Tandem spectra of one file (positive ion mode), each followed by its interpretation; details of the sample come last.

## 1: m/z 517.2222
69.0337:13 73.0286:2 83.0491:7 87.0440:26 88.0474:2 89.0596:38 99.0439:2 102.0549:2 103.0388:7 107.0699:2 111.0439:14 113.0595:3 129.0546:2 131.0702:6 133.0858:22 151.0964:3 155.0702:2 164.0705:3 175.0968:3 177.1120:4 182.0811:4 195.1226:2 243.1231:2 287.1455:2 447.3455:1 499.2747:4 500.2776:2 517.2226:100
Small ions: 155.0702 C8H11O3+, 131.0702 C6H11O3+, 129.0546 C6H9O3+, 111.0439 C6H7O2+, 107.0699 C4H11O3+, 103.0388 C4H7O3+, 89.0596 C4H9O2+, 87.0440 C4H7O2+, 83.0491 C5H7O+, 69.0337 C4H5O+. Tentative formulas, best first: C31H33O7+, score 0.46; C19H37N2O14+, score 0.45. Elutes at 167 s.

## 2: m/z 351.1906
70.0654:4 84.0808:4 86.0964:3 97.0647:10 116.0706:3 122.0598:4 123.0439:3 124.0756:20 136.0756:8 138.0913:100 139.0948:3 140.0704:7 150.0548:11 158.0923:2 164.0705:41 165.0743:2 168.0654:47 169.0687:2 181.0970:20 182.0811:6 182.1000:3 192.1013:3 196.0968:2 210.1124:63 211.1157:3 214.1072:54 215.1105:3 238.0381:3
Tentative formulas, best first: C18H27N2O5+, score 0.54. Top candidate: [M+H]+ of C18H26N2O5. Under C18H27N2O5+: main product ions: 214.1072 C10H16NO4+, 210.1124 C11H16NO3+, 182.0811 C9H12NO3+, 181.0970 C9H13N2O2+, 168.0654 C8H10NO3+, 164.0705 C9H10NO2+, 150.0548 C8H8NO2+, 140.0704 C7H10NO2+, 138.0913 C8H12NO+, 136.0756 C8H10NO+, 124.0756 C7H10NO+, 97.0647 C6H9O+, 70.0654 C4H8N+. Elutes at 168 s.

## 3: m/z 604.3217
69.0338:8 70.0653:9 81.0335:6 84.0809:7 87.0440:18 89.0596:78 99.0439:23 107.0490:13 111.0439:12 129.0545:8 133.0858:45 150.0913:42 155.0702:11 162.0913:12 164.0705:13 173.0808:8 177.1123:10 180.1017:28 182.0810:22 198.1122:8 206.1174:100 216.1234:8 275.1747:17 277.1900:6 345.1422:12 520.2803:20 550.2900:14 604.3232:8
Losses from the precursor: 3 H2O to 550.2900. Small ions: 155.0702 C8H11O3+, 150.0913 C9H12NO+, 133.0858 C6H13O3+, 129.0545 C6H9O3+, 111.0439 C6H7O2+, 89.0596 C4H9O2+, 87.0440 C4H7O2+, 84.0809 C5H10N+, 81.0335 C5H5O+, 70.0653 C4H8N+, 69.0338 C4H5O+. Tentative formulas, best first: C31H46N3O9+, score 0.21. Elutes at 169 s.

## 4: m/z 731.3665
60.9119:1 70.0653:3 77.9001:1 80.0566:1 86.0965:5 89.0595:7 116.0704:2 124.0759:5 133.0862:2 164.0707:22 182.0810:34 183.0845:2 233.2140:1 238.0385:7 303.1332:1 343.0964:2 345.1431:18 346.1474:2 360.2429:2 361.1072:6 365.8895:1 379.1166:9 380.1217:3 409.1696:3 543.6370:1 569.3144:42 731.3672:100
Losses from the precursor: C6H10O5 to 569.3144. Small ions: 133.0862 C6H13O3+, 124.0759 C7H10NO+, 89.0595 C4H9O2+, 86.0965 C5H12N+, 70.0653 C4H8N+. Elutes at 169 s.

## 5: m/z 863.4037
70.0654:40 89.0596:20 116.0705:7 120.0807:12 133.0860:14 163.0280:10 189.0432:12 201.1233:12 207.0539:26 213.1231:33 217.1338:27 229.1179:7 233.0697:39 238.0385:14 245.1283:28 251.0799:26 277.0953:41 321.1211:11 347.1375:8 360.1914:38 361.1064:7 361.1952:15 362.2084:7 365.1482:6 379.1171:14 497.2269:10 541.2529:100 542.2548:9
Small ions: 133.0860 C6H13O3+, 120.0807 C8H10N+, 116.0705 C5H10NO2+, 89.0596 C4H9O2+, 70.0654 C4H8N+. Elutes at 172 s.

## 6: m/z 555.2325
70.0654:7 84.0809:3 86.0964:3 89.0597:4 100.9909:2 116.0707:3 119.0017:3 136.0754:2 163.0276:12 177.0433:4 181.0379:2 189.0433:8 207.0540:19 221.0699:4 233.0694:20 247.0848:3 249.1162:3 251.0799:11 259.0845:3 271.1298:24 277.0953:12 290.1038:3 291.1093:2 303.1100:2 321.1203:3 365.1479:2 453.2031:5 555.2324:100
Small ions: 116.0707 C5H10NO2+, 89.0597 C4H9O2+, 86.0964 C5H12N+, 84.0809 C5H10N+, 70.0654 C4H8N+. Elutes at 172 s.

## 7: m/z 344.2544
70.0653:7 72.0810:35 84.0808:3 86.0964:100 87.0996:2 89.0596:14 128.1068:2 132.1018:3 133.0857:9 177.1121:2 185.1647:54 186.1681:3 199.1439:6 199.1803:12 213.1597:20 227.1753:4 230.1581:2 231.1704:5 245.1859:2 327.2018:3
Tentatively Val-Leu-Ile, CCC(C)C(NC(=O)C(CC(C)C)NC(=O)C(N)C(C)C)C(=O)O or a related isomer (C17H33N3O4, [M+H]+). Likely class: Polypeptides. Elutes at 174 s.
Annotated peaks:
70.0653 C4H8N+
72.0810 C4H10N+
86.0964 C5H12N+
185.1647 C10H21N2O+
199.1439 C10H19N2O2+
199.1803 C11H23N2O+
213.1597 C11H21N2O2+
231.1704 C11H23N2O3+
Structure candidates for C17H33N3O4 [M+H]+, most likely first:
Val-Ile-Ile, CCC(C)C(NC(=O)C(NC(=O)C(N)C(C)C)C(C)CC)C(=O)O 0.06
Val-Ile-Leu, CCC(C)C(NC(=O)C(N)C(C)C)C(=O)NC(CC(C)C)C(=O)O 0.04
Val-Leu-Ile, CCC(C)C(NC(=O)C(CC(C)C)NC(=O)C(N)C(C)C)C(=O)O 0.03
other 0.87

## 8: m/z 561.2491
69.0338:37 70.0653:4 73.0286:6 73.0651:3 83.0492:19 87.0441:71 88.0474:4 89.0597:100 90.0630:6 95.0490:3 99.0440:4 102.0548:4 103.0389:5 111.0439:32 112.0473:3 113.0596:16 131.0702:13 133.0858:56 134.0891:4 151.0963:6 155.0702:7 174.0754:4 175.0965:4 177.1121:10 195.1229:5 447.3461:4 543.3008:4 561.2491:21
Small ions: 155.0702 C8H11O3+, 133.0858 C6H13O3+, 131.0702 C6H11O3+, 113.0596 C6H9O2+, 111.0439 C6H7O2+, 103.0389 C4H7O3+, 89.0597 C4H9O2+, 87.0441 C4H7O2+, 83.0492 C5H7O+, 73.0286 C3H5O2+, 69.0338 C4H5O+. Tentative formulas, best first: C33H37O8+, score 0.09. Elutes at 175 s.

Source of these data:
Source: Homo sapiens
Instrument: Q Exactive
Study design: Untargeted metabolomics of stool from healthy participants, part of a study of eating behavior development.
Run details: material: stool; clinical group: healthy; method: C18 RP-UHPLC, Q Exactive, positive mode; extract: ethanol-water (9:1)
Study: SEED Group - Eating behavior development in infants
Keywords: Metabolomics
